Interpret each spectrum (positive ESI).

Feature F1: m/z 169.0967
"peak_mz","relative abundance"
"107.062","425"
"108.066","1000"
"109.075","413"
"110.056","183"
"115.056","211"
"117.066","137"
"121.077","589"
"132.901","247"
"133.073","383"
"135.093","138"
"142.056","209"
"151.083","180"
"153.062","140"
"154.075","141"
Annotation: Precursor loses C2H4O2 to 109.075. Ion C8H13N2O2+, likely [M+H]+ of C8H12N2O2; structure open. Much of the strong signal is not assigned to this ion. Retention time: 3.3 min.

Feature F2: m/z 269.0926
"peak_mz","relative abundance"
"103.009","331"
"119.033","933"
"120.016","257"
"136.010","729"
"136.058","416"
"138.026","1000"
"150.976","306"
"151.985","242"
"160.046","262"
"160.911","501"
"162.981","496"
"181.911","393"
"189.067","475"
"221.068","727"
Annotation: The ion is C10H18N2NaO3S+. Another ion of the same compound would help confirm this. Much of the strong signal is not assigned to this ion. Retention time: 3.7 min.

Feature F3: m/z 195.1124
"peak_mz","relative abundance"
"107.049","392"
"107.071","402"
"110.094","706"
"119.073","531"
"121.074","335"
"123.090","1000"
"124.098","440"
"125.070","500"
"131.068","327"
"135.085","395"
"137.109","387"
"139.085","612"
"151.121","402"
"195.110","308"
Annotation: Precursor loses CO2 to 151.121. Ion C10H15N2O2+, likely [M+H]+ of C10H14N2O2; structure open. Retention time: 4.8 min.
Ranked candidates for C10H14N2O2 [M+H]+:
- Ercanetide, C=CCC12CCCN1C(=O)CNC2=O (25%)
- not listed (75%)

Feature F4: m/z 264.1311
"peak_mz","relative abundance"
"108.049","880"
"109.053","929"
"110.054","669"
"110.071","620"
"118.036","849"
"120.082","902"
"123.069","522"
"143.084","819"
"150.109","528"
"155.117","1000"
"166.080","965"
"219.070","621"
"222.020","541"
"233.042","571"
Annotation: No confident formula. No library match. Retention time: 5.4 min.

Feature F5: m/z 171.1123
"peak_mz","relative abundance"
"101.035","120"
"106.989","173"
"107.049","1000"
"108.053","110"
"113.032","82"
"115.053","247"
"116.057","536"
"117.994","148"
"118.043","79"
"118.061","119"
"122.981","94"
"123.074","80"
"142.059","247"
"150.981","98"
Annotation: Ion C8H15N2O2+, likely [M+H]+ of C8H14N2O2; structure open. Retention time: 5.6 min.

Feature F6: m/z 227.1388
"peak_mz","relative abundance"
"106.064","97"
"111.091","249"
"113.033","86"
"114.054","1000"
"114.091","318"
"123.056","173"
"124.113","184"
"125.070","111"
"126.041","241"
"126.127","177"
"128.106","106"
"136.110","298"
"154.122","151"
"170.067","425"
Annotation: [M+H]+ of C11H18N2O3; a weak lead is cyclo(L-Leu-L-4-Hyp), CC(C)CC1NC(=O)C2CC(O)CN2C1=O or something close to it. Retention time: 6.4 min.
Ranked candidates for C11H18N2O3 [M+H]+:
- cyclo(L-Leu-L-4-Hyp), CC(C)CC1NC(=O)C2CC(O)CN2C1=O (9%)
- CC(C)CC1NC(=O)C2C(O)CCN2C1=O (5%)
- not listed (86%)

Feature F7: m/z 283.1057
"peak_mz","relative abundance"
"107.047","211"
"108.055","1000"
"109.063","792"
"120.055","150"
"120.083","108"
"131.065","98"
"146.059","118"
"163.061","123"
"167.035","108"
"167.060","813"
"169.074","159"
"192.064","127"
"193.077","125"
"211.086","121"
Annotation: Ion formula probably C14H16N2NaO3+. Another ion of the same compound would help confirm this. Retention time: 6.6 min.

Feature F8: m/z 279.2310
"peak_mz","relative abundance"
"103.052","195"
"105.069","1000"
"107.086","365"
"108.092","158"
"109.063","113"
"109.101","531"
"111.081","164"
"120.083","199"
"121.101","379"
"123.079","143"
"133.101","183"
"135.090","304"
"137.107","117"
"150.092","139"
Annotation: By mass alone: 133.101 C10H13+, 121.101 C9H13+, 109.101 C8H13+, 107.086 C8H11+. Tentative formulas, best first: C18H31O2+, score 0.66. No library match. Retention time: 12.9 min.

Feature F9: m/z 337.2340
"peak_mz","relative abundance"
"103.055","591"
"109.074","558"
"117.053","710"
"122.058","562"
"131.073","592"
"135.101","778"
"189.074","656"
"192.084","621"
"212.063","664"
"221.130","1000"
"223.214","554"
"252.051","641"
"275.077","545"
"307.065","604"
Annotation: By mass alone: 135.101 C6H15O3+, 117.053 C5H9O3+, 103.055 C8H7+. No confident formula. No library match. Retention time: 13.2 min.

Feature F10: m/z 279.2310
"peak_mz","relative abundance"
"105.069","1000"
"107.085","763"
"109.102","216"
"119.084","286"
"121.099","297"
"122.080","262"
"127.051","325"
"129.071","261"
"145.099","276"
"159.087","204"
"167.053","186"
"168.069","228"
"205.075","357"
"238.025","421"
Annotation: Ion formula probably C18H31O2+. Much of the strong signal is not assigned to this ion. Retention time: 14.0 min.

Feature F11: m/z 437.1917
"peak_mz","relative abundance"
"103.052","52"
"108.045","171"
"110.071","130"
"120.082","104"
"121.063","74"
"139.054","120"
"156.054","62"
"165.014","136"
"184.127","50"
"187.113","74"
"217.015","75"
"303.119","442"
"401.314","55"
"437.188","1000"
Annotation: By mass alone: 108.045 C6H6NO+. No confident formula. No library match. Retention time: 14.7 min.

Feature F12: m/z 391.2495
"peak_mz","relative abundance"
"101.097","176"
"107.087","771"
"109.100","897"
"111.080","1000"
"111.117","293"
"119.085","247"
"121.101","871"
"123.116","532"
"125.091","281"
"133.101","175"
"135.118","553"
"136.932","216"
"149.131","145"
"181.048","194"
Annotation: Ion formula probably C20H39O5S+. Retention time: 15.1 min.

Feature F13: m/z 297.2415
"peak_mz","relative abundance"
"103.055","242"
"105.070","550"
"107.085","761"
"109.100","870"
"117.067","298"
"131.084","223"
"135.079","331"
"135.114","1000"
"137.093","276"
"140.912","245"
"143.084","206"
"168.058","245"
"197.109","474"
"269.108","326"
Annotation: Ion formula probably C18H33O3+. Much of the strong signal is not assigned to this ion. Retention time: 15.5 min.

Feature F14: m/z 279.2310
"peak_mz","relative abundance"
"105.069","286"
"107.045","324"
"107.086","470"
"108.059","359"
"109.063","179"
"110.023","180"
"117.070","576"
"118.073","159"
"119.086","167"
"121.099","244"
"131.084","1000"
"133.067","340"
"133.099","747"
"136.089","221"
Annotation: Ion formula probably C18H31O2+. Retention time: 15.7 min.

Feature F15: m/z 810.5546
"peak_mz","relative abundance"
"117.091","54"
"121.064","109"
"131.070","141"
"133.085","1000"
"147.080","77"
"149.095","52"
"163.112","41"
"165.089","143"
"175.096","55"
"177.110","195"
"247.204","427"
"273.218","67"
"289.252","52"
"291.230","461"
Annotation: [M+NH4]+ of C41H76O14; a weak lead is CCCCCCCCCc1ccc(OCCOCCOCCOCCOCCOCCOCCOCCOCCOCCOCCOCCOCCO)cc1 or something close to it. Likely class: Phenol ethers. Retention time: 17.5 min.
Ranked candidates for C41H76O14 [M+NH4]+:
- CCCCCCCCCc1ccc(OCCOCCOCCOCCOCCOCCOCCOCCOCCOCCOCCOCCOCCO)cc1 (38%)
- CCC(C)CCC(CC)c1ccc(OCCOCCOCCOCCOCCOCCOCCOCCOCCOCCOCCOCCOCCO)cc1 (6%)
- CCCCCCC(C)(C)c1ccc(OCCOCCOCCOCCOCCOCCOCCOCCOCCOCCOCCOCCOCCO)cc1 (5%)
- CCCCCC(C)(CC)c1ccc(OCCOCCOCCOCCOCCOCCOCCOCCOCCOCCOCCOCCOCCO)cc1 (4%)
- not listed (47%)

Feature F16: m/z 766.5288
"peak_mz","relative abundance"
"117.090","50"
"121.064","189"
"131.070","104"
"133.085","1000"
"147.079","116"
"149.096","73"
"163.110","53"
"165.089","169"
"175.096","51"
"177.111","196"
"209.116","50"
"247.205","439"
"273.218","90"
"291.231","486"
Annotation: [M+NH4]+ of C39H72O13; a weak lead is CCCCCCCCCc1ccc(OCCOCCOCCOCCOCCOCCOCCOCCOCCOCCOCCOCCO)cc1 or something close to it. Likely class: Phenol ethers. Retention time: 17.6 min.
Ranked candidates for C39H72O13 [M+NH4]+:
- CCCCCCCCCc1ccc(OCCOCCOCCOCCOCCOCCOCCOCCOCCOCCOCCOCCO)cc1 (36%)
- CCC(C)CCC(CC)c1ccc(OCCOCCOCCOCCOCCOCCOCCOCCOCCOCCOCCOCCO)cc1 (4%)
- CCCCCCC(C)(C)c1ccc(OCCOCCOCCOCCOCCOCCOCCOCCOCCOCCOCCOCCO)cc1 (3%)
- not listed (57%)

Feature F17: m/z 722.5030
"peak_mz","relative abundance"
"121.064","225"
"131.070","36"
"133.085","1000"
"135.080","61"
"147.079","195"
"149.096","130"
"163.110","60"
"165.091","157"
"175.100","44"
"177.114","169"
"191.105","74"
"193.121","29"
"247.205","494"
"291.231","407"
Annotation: [M+NH4]+ of C37H68O12; a weak lead is CCCCCCCCCc1ccc(OCCOCCOCCOCCOCCOCCOCCOCCOCCOCCOCCO)cc1 or something close to it. Likely class: Phenol ethers. Retention time: 17.8 min.
Ranked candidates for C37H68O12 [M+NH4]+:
- CCCCCCCCCc1ccc(OCCOCCOCCOCCOCCOCCOCCOCCOCCOCCOCCO)cc1 (39%)
- CCCCCCC(C)(C)c1ccc(OCCOCCOCCOCCOCCOCCOCCOCCOCCOCCOCCO)cc1 (5%)
- CCC(C)CCC(CC)c1ccc(OCCOCCOCCOCCOCCOCCOCCOCCOCCOCCOCCO)cc1 (5%)
- CCCCCC(C)(CC)c1ccc(OCCOCCOCCOCCOCCOCCOCCOCCOCCOCCOCCO)cc1 (4%)
- not listed (47%)

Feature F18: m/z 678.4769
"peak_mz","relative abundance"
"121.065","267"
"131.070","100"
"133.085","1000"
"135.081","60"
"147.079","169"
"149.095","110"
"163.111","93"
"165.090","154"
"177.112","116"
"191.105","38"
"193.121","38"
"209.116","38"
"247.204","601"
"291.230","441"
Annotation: [M+NH4]+ of C35H64O11; a weak lead is CCCCCCCCCc1ccc(OCCOCCOCCOCCOCCOCCOCCOCCOCCOCCO)cc1 or something close to it. This scan alone may not settle the call. Retention time: 17.9 min.
Ranked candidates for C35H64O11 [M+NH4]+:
- CCCCCCCCCc1ccc(OCCOCCOCCOCCOCCOCCOCCOCCOCCOCCO)cc1 (27%)
- CC(C)CC(C)CC(C)c1ccc(OCCOCCOCCOCCOCCOCCOCCOCCOCCOCCO)cc1 (5%)
- CCC(C)CCC(CC)c1ccc(OCCOCCOCCOCCOCCOCCOCCOCCOCCOCCO)cc1 (5%)
- CCCCCCC(C)(C)c1ccc(OCCOCCOCCOCCOCCOCCOCCOCCOCCOCCO)cc1 (3%)
- not listed (60%)

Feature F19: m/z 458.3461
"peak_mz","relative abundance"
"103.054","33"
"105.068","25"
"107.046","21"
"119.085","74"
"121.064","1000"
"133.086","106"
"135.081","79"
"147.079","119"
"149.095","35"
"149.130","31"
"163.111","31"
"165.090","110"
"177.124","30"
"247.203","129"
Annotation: [M+NH4]+ of C25H44O6; best candidate, uncertain: CCCCCCCCCc1ccc(OCCOCCOCCOCCOCCO)cc1. Retention time: 18.2 min.
Ranked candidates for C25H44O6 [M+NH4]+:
- CCCCCCCCCc1ccc(OCCOCCOCCOCCOCCO)cc1 (64%)
- not listed (36%)

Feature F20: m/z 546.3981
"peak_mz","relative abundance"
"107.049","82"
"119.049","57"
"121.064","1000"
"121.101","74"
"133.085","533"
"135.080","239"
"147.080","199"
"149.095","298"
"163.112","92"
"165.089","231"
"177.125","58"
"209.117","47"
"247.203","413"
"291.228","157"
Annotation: Ion C29H56NO8+, likely [M+NH4]+ of C29H52O8; structure open. This scan alone may not settle the call. Retention time: 18.2 min.
Ranked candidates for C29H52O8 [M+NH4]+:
- CCCCCCCCCc1ccc(OCCOCCOCCOCCOCCOCCOCCO)cc1 (47%)
- CCCCCCCCCc1ccccc1OCCOCCOCCOCCOCCOCCOCCO (5%)
- not listed (48%)

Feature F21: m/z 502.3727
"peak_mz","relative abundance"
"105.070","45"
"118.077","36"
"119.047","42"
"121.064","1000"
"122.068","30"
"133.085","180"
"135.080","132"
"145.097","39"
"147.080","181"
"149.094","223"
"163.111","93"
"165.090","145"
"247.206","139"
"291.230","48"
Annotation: [M+NH4]+ of C27H48O7; best candidate, uncertain: CCCCCCCCCc1ccc(OCCOCCOCCOCCOCCOCCO)cc1. Likely class: Phenol ethers. Retention time: 18.4 min.
Ranked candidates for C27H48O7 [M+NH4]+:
- CCCCCCCCCc1ccc(OCCOCCOCCOCCOCCOCCO)cc1 (63%)
- not listed (37%)

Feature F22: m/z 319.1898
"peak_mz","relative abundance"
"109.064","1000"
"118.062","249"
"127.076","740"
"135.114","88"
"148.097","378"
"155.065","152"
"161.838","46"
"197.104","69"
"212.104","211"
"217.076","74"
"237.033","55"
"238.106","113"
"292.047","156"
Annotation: Ion formula probably C19H27O4+. Retention time: 18.6 min.

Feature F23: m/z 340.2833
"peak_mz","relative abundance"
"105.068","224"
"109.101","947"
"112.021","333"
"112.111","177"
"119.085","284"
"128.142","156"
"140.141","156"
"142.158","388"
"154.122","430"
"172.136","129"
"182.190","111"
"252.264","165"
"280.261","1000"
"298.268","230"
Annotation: Precursor loses C2H4O2 to 280.261. Ion C20H38NO3+, likely [M+H]+ of C20H37NO3; structure open. Retention time: 19.3 min.

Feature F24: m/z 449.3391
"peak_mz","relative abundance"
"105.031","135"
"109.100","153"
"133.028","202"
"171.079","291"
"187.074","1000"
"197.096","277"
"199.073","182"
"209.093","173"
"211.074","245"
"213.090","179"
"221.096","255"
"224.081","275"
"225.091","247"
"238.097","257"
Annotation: Ion C31H45O2+, likely [M+H]+ of C31H44O2; structure open. Likely class: Prenol lipids. Retention time: 19.6 min.
Ranked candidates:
- Phytonadione epoxide, (E,2S,3R)-, CC(=CCC12OC1(C)C(=O)c1ccccc1C2=O)CCCC(C)CCCC(C)CCCC(C)C as [M+H-H2O]+ (9%)
- CC(C=CCC(C)CCCC(C)CCCC(C)C)=CC=C1C(=O)c2ccccc2C(=O)C1C as [M+H]+ (in silico) (6%)
- C#CC(C)(CCCC(C)CCCC(C)CCCC(C)C)C1=C(C)C(=O)c2ccccc2C1=O as [M+H]+ (3%)
- not listed (82%)

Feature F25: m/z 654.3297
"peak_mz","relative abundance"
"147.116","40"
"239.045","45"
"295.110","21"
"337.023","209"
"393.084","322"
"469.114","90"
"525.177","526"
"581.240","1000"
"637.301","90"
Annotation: Likely CC(C)(C)c1ccc(OP2(=O)OCC3(CO2)COP(=O)(Oc2ccc(C(C)(C)C)cc2C(C)(C)C)OC3)c(C(C)(C)C)c1 (C33H50O8P2, [M+NH4]+). Likely class: Organic phosphoric acids and derivatives. Retention time: 20.1 min.
Ranked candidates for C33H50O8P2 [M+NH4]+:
- CC(C)(C)c1ccc(OP2(=O)OCC3(CO2)COP(=O)(Oc2ccc(C(C)(C)C)cc2C(C)(C)C)OC3)c(C(C)(C)C)c1 (72%)
- not listed (28%)

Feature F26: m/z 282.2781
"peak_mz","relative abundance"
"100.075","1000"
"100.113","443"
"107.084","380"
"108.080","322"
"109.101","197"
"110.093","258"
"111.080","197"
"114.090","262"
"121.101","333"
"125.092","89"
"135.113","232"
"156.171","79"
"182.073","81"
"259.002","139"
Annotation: Ion formula probably C18H36NO+. This scan alone may not settle the call. Retention time: 20.5 min.

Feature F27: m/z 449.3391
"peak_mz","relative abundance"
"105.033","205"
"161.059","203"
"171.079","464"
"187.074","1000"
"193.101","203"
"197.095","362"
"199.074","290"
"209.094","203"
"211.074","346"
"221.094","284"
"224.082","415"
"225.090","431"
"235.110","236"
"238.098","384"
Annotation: Ion C31H45O2+, likely [M+H]+ of C31H44O2; structure open. Likely class: Prenol lipids. Retention time: 21.1 min.
Ranked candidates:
- CC(=CCC1=C(C)C(=O)c2ccccc2C1=O)CCC=C(C)CCCC(C)CCCC(C)C as [M+H]+ (27%)
- Phytonadione epoxide, (E,2S,3R)-, CC(=CCC12OC1(C)C(=O)c1ccccc1C2=O)CCCC(C)CCCC(C)CCCC(C)C as [M+H-H2O]+ (9%)
- not listed (64%)

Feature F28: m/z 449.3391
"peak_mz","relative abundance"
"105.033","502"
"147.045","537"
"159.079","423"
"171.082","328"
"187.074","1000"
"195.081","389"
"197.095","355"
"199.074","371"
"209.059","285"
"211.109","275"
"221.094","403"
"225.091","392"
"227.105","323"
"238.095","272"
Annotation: Ion formula probably C31H45O2+. Likely class: Prenol lipids. This scan alone may not settle the call. Retention time: 21.5 min.
Ranked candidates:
- Phytonadione epoxide, (E,2S,3R)-, CC(=CCC12OC1(C)C(=O)c1ccccc1C2=O)CCCC(C)CCCC(C)CCCC(C)C as [M+H-H2O]+ (7%)
- CC(C=CCC(C)CCCC(C)CCCC(C)C)=CC=C1C(=O)c2ccccc2C(=O)C1C as [M+H]+ (in silico) (5%)
- C#CC(C)(CCCC(C)CCCC(C)CCCC(C)C)C1=C(C)C(=O)c2ccccc2C1=O as [M+H]+ (3%)
- not listed (85%)

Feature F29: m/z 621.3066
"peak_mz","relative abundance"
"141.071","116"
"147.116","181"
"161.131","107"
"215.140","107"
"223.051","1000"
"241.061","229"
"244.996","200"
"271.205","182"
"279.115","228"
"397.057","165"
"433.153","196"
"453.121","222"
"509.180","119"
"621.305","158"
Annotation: Ion C33H51O7P2+, likely [M+H]+ of C33H50O7P2; structure open. Likely class: Benzene and substituted derivatives. Retention time: 22.2 min.
Ranked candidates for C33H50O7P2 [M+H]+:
- CC(C)(C)c1ccc(OP2OCC3(CO2)COP(=O)(Oc2ccc(C(C)(C)C)cc2C(C)(C)C)OC3)c(C(C)(C)C)c1 (30%)
- not listed (70%)

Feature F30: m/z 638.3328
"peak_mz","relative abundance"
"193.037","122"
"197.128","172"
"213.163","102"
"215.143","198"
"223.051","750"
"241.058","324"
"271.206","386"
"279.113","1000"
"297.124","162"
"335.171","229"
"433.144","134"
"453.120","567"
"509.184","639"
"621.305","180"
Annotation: Precursor loses NH3 to 621.305. [M+NH4]+ of C33H50O7P2; best candidate, uncertain: CC(C)(C)c1ccc(OP2OCC3(CO2)COP(=O)(Oc2ccc(C(C)(C)C)cc2C(C)(C)C)OC3)c(C(C)(C)C)c1. Retention time: 22.2 min.
Ranked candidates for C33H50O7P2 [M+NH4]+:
- CC(C)(C)c1ccc(OP2OCC3(CO2)COP(=O)(Oc2ccc(C(C)(C)C)cc2C(C)(C)C)OC3)c(C(C)(C)C)c1 (52%)
- not listed (48%)

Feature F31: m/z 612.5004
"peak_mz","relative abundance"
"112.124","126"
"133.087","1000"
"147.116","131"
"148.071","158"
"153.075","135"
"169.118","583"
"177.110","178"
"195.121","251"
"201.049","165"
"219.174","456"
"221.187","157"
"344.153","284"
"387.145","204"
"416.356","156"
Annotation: Ion formula probably C32H70NO9+. This scan alone may not settle the call. Retention time: 23.2 min.
Ranked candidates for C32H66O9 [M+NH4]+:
- CCCCCCCCCCCCCCCCOCCOCCOCCOCCOCCOCCOCCOCCO (24%)
- not listed (76%)

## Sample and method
Species named by the depositors: Environmental
MS platform: Agilent 6545 LC/Q-TOF
Study design: Ex vivo communities derived from human microbiome samples were incubated with a range of drugs to study microbial drug metabolism. Runs cover drug incubations in several donor communities and in GAM medium with each drug.
Sample: treatment: Pantoprazole; medium: GAM medium
Project: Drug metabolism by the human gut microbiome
Tags: Human microbiome, drug metabolism
